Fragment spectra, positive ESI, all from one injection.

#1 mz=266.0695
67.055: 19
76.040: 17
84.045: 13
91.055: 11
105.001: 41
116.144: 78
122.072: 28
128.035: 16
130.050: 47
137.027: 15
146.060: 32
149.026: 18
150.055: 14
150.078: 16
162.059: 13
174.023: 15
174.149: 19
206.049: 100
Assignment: Ion C9H16NO6S+, likely [M+H]+ of C9H15NO6S; structure open. Estimated probability 0.75. Retention 1.7 min.
Assigned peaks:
- 67.055: C5H7+
- 76.040: C2H6NO2+
- 84.045: C4H6NO+
- 91.055: C7H7+
- 105.001: C3H5O2S+
- 128.035: C5H6NO3+
- 130.050: C5H8NO3+
- 137.027: C4H9O3S+
- 146.060: C9H8NO+
- 150.055: C8H8NO2+
- 150.078: C5H12NO4+
- 162.059: C6H12NO2S+
- 174.023: C6H8NO3S+
- 206.049: C7H12NO4S+

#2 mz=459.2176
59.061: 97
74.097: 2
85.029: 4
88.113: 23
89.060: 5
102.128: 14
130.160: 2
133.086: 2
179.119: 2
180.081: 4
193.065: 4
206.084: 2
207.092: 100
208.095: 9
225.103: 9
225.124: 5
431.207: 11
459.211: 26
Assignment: Ion C25H27N6O3+, likely [M+H]+ of C25H26N6O3; structure open. This scan alone may not settle the call. Estimated probability 0.78. Retention 1.8 min.
Chance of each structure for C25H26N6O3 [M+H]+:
- CCCCc1nc(C)c(CC(=O)O)c(=O)n1Cc1ccc(-c2ccccc2-c2nn[nH]n2)cc1 (0.38)
- none of these (0.62)
Assigned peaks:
- 59.061: C2H7N2+
- 85.029: C4H5O2+
- 88.113: C5H14N+
- 102.128: C6H16N+
- 180.081: C13H10N+
- 207.092: C14H11N2+
- 225.103: C14H13N2O+
- 225.124: C11H17N2O3+

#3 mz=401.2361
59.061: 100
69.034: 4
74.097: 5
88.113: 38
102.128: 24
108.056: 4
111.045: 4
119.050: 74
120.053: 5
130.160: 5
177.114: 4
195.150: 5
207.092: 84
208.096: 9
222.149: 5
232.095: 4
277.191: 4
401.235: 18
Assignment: Fragments with one fitting formula: 130.160 C8H20N+, 102.128 C6H16N+, 88.113 C5H14N+, 59.061 C2H7N2+. No confident formula. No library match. Retention 1.9 min.

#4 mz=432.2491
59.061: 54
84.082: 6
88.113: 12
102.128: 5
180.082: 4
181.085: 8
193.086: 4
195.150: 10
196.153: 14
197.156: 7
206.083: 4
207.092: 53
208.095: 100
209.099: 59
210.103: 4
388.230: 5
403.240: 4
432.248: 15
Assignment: Fragments with one fitting formula: 88.113 C5H14N+, 84.082 C5H10N+, 59.061 C2H7N2+. Formula candidates: C23H34N3O5+ (87% of fragment height). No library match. Retention 1.9 min.

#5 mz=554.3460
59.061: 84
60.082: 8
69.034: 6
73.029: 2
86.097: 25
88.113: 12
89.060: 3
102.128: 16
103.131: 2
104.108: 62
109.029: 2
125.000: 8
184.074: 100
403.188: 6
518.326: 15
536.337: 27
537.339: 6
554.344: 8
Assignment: Tentatively the lipid PC 18:0;O (C26H52NO9P, [M+H]+). Estimated probability 0.53. Retention 1.9 min.
Assigned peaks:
- 60.082: C3H10N+
- 69.034: C4H5O+
- 86.097: C5H12N+
- 88.113: C5H14N+
- 102.128: C6H16N+
- 104.108: C5H14NO+
- 125.000: C2H6O4P+
- 518.326: C26H49NO7P+
- 536.337: C26H51NO8P+
- 554.344: precursor

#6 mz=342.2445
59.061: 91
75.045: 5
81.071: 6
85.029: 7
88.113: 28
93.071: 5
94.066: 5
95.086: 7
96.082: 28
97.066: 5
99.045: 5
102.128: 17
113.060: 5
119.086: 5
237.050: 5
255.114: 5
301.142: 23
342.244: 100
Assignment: Fragments with one fitting formula: 119.086 C9H11+, 102.128 C6H16N+, 96.082 C6H10N+, 95.086 C7H11+, 94.066 C6H8N+, 93.071 C7H9+, 88.113 C5H14N+, 85.029 C4H5O2+, 81.071 C6H9+, 75.045 C3H7O2+, 59.061 C2H7N2+. No confident formula. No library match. Retention 1.9 min.

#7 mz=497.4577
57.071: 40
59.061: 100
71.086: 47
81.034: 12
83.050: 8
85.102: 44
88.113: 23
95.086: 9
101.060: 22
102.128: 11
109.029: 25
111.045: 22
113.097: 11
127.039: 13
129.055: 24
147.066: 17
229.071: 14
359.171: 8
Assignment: Composition C31H61O4+; not identified further. This scan alone may not settle the call. Estimated probability 0.93. Retention 1.9 min.
Assigned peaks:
- 57.071: C4H9+
- 71.086: C5H11+
- 81.034: C5H5O+
- 83.050: C5H7O+
- 85.102: C6H13+
- 95.086: C7H11+
- 101.060: C5H9O2+
- 109.029: C6H5O2+
- 111.045: C6H7O2+
- 113.097: C7H13O+
- 127.039: C6H7O3+
- 129.055: C6H9O3+
- 147.066: C6H11O4+

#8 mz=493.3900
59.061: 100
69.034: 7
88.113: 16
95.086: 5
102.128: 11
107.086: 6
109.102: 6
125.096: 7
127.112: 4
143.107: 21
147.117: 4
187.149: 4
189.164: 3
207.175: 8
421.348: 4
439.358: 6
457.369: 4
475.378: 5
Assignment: Composition C30H53O5+; not identified further. This scan alone may not settle the call. Much of the strong signal is not assigned to this ion. Retention 1.9 min.

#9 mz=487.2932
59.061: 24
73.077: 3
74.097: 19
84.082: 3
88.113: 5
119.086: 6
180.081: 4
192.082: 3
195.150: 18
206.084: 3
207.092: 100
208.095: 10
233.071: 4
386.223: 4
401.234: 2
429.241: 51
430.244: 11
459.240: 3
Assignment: Ion formula probably C27H35N8O+. Estimated probability 0.57. Retention 2.0 min.
Assigned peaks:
- 59.061: C2H7N2+
- 74.097: C4H12N+
- 88.113: C5H14N+
- 119.086: C9H11+
- 180.081: C13H10N+
- 195.150: C11H19N2O+
- 207.092: C14H11N2+
- 429.241: C25H29N6O+

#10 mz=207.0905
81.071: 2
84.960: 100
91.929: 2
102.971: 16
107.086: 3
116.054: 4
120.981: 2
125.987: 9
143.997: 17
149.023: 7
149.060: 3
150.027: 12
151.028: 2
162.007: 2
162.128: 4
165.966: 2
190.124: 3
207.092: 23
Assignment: Likely calcium adduct ion: CaC8H18NONa+. Estimated probability 0.67. Retention 2.0 min.

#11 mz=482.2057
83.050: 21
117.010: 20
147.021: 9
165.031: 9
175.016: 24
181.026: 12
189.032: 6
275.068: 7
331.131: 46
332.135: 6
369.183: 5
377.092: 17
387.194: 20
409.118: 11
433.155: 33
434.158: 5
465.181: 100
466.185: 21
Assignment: Ion formula probably C20H38NO8P2+. Estimated probability 0.72. Retention 2.1 min.
Assigned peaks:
- 83.050: C5H7O+
- 147.021: C5H8O3P+
- 165.031: C5H10O4P+
- 175.016: C6H8O4P+
- 181.026: C5H10O5P+
- 189.032: C7H10O4P+
- 369.183: C19H30O5P+
- 409.118: C16H27O8P2+
- 433.155: C19H31O7P2+
- 465.181: C20H35O8P2+

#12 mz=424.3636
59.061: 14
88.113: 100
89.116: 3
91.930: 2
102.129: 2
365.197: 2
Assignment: Ion formula probably C22H50NO6+. This ion alone may not settle the call. Estimated probability 0.89. Retention 2.3 min.
Assigned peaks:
- 88.113: C5H14N+

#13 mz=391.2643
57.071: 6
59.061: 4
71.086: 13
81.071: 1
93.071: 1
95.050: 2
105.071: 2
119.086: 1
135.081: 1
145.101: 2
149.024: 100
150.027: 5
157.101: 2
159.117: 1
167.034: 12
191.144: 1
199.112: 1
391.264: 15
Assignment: Fragments with one fitting formula: 71.086 C5H11+, 57.071 C4H9+. No confident formula. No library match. Retention 2.5 min.

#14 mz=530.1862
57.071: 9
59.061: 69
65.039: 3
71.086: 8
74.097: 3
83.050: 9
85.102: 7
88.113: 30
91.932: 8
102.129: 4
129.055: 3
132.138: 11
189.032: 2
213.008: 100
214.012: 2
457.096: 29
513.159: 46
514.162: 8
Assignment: Formula candidates: C17H33N5O12P+ (94% of fragment height); C22H29N5NaO9+ (94% of fragment height). Assuming C17H33N5O12P+: fragment formulas: 513.159 C17H30N4O12P+, 457.096 C13H22N4O12P+, 213.008 C7H6N2O4P+, 132.138 C7H18NO+, 102.129 C6H16N+, 88.113 C5H14N+, 85.102 C6H13+, 83.050 C5H7O+, 71.086 C5H11+, 59.061 C2H7N2+, 57.071 C4H9+. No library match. Retention 2.6 min.

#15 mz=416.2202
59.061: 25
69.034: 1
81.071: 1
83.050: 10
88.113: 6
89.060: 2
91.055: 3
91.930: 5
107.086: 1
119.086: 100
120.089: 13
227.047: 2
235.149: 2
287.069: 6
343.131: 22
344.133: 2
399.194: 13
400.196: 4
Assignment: Losses from the precursor: NH3 to 399.194. Fragments with one fitting formula: 119.086 C9H11+, 88.113 C5H14N+, 59.061 C2H7N2+. Formula candidates: C22H30N3O5+ (89% of fragment height). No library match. Retention 2.6 min.

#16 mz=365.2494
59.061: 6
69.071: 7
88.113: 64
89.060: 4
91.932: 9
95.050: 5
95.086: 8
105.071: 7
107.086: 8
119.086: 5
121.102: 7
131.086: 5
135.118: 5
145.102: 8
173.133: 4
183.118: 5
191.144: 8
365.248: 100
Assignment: Fragments with one fitting formula: 145.102 C11H13+, 135.118 C10H15+, 131.086 C10H11+, 107.086 C8H11+, 105.071 C8H9+, 95.086 C7H11+, 89.060 C4H9O2+, 88.113 C5H14N+, 69.071 C5H9+, 59.061 C2H7N2+. No confident formula. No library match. Retention 2.8 min.

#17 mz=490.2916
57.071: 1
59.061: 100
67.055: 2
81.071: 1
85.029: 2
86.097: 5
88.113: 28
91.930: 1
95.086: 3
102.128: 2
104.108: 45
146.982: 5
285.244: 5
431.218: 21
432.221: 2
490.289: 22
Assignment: Composition C22H46NNaO7P+; not identified further. Retention 3.0 min.

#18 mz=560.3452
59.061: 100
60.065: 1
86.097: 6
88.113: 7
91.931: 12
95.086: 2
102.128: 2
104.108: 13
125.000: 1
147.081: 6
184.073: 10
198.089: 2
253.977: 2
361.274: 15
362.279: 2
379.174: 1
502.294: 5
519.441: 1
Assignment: Fragments with one fitting formula: 104.108 C5H14NO+, 88.113 C5H14N+, 86.097 C5H12N+, 59.061 C2H7N2+. No confident formula. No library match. Retention 3.1 min.

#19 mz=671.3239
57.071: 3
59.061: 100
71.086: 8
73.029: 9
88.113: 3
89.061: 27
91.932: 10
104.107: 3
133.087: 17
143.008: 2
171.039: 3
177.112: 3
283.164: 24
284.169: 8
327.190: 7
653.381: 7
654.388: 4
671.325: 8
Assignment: Fragments with one fitting formula: 89.061 C4H9O2+, 73.029 C3H5O2+, 71.086 C5H11+, 59.061 C2H7N2+. No confident formula. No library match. Retention 3.3 min.

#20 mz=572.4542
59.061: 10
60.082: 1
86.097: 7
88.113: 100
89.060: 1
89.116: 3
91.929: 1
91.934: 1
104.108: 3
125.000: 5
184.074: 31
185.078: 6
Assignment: Fragments with one fitting formula: 88.113 C5H14N+, 86.097 C5H12N+, 59.061 C2H7N2+. No confident formula. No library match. Retention 3.4 min.

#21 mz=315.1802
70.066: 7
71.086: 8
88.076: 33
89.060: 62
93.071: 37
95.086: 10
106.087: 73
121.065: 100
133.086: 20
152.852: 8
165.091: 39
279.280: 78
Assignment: Ion C16H27O6+, likely [M+H]+ of C16H26O6; structure open. Estimated probability 0.82. Retention 3.5 min.
Chance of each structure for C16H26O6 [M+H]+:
- 2-[2-[2-[2-(2-phenoxyethoxy)ethoxy]ethoxy]ethoxy]ethanol, OCCOCCOCCOCCOCCOc1ccccc1 (0.49)
- 2,5,8,11,14,17-hexaoxabicyclo[16.4.0]docosa-19,21-diene, C1=CC2OCCOCCOCCOCCOCCOC2C=C1 (0.05)
- none of these (0.46)
Assigned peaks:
- 71.086: C5H11+
- 89.060: C4H9O2+
- 93.071: C7H9+
- 95.086: C7H11+
- 121.065: C8H9O+
- 133.086: C6H13O3+
- 165.091: C10H13O2+

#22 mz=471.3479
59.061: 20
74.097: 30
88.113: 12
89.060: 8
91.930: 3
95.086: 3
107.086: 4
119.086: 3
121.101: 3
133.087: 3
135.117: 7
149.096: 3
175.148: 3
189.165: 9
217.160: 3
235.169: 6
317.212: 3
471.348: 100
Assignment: Composition C30H47O4+; not identified further. Retention 3.5 min.

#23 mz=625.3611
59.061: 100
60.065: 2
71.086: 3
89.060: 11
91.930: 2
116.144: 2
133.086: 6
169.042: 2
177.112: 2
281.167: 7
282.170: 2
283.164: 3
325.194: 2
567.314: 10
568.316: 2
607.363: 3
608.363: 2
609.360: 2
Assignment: Ion formula probably C28H58NaO11S+. The call may need more than this one scan. Much of the strong signal is not assigned to this ion. Retention 3.6 min.

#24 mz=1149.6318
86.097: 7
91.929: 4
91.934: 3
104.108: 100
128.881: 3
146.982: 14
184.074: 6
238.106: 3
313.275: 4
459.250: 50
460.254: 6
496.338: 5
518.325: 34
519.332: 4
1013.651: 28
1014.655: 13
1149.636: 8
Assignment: Fragments with one fitting formula: 104.108 C5H14NO+, 86.097 C5H12N+. No confident formula. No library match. Retention 3.8 min.

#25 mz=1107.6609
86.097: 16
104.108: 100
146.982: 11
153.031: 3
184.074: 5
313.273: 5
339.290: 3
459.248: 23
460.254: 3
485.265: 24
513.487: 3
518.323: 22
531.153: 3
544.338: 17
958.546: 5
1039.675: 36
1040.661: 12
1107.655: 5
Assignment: Fragments with one fitting formula: 104.108 C5H14NO+, 86.097 C5H12N+. No confident formula. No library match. Retention 4.0 min.

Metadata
Sample origin: Homo sapiens
MS platform: Q-Exactive
Preparation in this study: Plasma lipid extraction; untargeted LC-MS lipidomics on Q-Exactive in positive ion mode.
Method: positive mode LC-MS, Q-Exactive
Material: plasma
Clinical group: normal control
Data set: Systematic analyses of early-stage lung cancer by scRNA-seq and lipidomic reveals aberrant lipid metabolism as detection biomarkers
